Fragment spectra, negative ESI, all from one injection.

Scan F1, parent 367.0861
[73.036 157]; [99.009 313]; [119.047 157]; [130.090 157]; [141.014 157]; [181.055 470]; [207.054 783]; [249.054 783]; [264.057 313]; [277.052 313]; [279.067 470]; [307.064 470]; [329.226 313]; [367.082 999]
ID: Neutral losses: C2H4O2 to 307.064. Small ions: 99.009 C4H3O3-. Elutes at 3.5 min.

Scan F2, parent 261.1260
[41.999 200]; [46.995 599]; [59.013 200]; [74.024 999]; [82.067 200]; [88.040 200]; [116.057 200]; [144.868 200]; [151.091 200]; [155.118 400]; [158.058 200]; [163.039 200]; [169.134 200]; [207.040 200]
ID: Small ions: 88.040 C3H6NO2-, 82.067 C5H8N-, 74.024 C2H4NO2-, 59.013 C2H3O2-. Possible markers: 74.024 (glycinate). Candidate ion formulas, none certain: C11H21N2O3S-, score 0.26. The spectrum may be mixed. Elutes at 3.5 min.

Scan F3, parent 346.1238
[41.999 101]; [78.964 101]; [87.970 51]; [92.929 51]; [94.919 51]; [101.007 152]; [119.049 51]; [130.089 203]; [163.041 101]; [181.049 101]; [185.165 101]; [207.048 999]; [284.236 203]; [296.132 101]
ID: Small ions: 130.089 C6H12NO2-. Candidate ion formulas, none certain: C15H25NO4PS-, score 0.13. Elutes at 3.5 min.

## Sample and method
Source: Homo sapiens
MS platform: ABI Sciex 6600 TripleTOF
Preparation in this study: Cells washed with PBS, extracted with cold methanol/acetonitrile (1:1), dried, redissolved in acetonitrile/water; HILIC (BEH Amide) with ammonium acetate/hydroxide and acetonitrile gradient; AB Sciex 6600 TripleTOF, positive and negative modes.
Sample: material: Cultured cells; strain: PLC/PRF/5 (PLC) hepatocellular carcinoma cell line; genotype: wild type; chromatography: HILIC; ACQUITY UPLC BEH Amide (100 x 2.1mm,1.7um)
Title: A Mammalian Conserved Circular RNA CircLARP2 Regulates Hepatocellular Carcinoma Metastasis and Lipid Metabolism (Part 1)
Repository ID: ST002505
